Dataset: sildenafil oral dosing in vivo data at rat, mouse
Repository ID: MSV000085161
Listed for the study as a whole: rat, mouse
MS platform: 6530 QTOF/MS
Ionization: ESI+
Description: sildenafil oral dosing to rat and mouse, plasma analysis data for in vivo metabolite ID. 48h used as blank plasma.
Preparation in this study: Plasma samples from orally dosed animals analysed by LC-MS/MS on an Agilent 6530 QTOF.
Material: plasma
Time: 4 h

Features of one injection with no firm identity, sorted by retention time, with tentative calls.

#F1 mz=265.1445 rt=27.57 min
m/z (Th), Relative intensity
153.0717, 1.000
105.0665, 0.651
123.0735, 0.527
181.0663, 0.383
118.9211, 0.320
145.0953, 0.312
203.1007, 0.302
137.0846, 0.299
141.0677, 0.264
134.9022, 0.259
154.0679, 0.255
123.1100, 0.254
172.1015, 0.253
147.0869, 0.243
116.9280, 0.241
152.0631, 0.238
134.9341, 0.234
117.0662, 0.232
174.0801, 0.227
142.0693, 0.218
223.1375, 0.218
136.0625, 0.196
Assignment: Best ion formula, uncertain: C15H21O4+. Much of the strong signal is not assigned to this ion.

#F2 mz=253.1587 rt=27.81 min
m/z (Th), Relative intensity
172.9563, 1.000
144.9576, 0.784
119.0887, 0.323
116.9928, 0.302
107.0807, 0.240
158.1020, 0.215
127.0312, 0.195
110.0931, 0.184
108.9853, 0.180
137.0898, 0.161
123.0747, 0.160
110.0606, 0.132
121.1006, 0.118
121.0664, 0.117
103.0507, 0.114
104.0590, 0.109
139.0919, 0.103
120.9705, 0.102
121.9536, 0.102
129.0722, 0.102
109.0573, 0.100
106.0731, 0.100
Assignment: Fragments with one fitting formula: 107.0807 C3H11N2O2+.

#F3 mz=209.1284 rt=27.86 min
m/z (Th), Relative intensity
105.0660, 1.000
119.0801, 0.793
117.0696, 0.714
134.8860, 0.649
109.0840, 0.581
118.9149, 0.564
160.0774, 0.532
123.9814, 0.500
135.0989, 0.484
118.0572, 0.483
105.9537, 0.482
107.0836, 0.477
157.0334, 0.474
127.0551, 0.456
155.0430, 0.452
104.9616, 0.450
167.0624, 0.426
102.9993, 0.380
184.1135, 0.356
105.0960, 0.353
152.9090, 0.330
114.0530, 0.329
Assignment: Best ion formula, uncertain: C11H17N2O2+. Much of the strong signal is not assigned to this ion.

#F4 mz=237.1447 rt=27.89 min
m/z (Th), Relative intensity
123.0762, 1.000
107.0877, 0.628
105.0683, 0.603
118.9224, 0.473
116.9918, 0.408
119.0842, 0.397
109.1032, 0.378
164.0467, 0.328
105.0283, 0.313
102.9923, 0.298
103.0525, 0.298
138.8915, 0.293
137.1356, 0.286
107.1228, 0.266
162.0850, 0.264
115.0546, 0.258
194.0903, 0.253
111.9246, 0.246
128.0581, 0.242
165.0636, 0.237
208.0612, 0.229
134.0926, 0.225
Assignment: No confident match or formula.

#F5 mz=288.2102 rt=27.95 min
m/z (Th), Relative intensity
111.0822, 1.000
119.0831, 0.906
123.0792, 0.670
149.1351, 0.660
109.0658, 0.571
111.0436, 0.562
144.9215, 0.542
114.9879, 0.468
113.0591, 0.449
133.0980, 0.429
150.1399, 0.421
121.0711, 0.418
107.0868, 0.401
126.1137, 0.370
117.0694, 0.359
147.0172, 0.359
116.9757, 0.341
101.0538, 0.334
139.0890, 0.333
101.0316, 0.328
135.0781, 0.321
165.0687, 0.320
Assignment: Fragments with one fitting formula: 109.0658 C7H9O+, 107.0868 C8H11+.

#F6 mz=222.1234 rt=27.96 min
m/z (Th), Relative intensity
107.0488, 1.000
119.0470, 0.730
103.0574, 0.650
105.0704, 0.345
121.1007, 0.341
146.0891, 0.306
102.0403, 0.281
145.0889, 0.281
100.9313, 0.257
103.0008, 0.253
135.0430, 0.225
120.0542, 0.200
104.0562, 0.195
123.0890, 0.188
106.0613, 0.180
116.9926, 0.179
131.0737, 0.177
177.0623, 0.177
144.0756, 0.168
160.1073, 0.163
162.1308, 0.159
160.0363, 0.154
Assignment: Losses from the precursor: C6H6 to 144.0756. Fragments with one fitting formula: 144.0756 C5H10N3O2+, 121.1007 C9H13+, 105.0704 C8H9+.

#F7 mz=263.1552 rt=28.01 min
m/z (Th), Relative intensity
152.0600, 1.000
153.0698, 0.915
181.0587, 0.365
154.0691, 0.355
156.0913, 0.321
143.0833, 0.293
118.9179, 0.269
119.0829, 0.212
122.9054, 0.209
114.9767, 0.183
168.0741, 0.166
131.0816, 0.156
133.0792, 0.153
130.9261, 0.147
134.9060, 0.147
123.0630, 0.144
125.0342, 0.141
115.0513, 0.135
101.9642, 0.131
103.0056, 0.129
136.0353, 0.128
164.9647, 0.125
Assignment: Not annotated.

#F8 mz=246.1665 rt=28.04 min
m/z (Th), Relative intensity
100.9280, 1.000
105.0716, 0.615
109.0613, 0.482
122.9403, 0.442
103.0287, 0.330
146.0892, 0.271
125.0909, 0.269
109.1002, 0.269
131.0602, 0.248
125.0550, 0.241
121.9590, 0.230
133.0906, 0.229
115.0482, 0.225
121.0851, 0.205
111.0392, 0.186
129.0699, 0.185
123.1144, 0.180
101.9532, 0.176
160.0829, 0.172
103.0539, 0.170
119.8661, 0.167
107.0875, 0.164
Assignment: Fragments with one fitting formula: 121.0851 C5H13O3+.

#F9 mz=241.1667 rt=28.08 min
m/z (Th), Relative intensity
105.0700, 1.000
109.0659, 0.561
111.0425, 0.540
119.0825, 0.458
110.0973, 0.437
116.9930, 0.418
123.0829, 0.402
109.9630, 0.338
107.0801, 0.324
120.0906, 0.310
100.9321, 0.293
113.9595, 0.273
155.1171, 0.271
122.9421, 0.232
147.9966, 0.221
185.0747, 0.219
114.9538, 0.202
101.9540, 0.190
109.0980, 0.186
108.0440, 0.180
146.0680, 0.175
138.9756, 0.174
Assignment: Fragments with one fitting formula: 110.0973 C7H12N+, 105.0700 C8H9+. Candidate ion formulas, none certain: C11H21N4O2+, score 0.11.

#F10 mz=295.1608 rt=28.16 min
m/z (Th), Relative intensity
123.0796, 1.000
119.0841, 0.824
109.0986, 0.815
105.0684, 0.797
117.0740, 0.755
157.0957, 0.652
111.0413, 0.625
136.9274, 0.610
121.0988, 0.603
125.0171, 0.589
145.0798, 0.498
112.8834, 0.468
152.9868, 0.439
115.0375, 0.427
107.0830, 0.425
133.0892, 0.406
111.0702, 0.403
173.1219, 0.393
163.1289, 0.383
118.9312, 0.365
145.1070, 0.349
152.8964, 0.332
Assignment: Unassigned.

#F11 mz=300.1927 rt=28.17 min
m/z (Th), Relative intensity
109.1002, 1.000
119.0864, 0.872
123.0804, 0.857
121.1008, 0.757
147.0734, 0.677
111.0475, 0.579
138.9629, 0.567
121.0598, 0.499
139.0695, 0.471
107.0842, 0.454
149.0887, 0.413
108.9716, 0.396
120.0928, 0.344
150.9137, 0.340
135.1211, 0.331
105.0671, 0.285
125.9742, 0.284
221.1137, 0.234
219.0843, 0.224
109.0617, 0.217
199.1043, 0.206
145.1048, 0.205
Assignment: Fragments with one fitting formula: 121.1008 C9H13+, 119.0864 C9H11+.

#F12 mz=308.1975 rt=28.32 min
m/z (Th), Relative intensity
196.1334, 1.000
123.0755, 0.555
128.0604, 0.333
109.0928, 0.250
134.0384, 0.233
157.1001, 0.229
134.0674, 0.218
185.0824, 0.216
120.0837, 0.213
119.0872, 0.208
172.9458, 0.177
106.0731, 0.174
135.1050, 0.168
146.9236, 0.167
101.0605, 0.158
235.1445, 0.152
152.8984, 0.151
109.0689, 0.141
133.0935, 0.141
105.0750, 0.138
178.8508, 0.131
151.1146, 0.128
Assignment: Fragments with one fitting formula: 101.0605 C5H9O2+.

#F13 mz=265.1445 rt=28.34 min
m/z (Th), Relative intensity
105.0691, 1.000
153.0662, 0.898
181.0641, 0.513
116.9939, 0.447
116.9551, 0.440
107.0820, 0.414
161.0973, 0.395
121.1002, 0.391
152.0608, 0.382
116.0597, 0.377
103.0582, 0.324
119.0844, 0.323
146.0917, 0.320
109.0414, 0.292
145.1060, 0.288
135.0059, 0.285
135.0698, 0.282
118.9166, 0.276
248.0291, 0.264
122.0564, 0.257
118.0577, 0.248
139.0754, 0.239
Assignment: Ion C15H21O4+, likely [M+H]+ of C15H20O4; structure open. Much of the strong signal is not assigned to this ion.

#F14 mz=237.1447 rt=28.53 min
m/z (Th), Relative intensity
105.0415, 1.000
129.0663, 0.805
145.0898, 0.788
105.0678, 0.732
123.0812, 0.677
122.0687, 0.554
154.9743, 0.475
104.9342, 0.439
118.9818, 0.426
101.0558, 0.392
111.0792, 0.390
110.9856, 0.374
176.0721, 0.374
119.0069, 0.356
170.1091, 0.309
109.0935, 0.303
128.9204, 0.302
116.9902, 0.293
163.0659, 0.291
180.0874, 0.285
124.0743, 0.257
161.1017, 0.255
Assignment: No confident match or formula.

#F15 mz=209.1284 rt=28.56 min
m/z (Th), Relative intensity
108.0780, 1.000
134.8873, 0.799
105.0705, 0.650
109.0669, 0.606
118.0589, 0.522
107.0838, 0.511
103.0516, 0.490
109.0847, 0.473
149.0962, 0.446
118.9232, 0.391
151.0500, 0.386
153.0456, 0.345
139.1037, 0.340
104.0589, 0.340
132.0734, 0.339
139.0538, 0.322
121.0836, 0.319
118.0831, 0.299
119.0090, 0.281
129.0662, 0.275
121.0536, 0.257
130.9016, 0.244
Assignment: Best ion formula, uncertain: C11H17N2O2+. Much of the strong signal is not assigned to this ion.
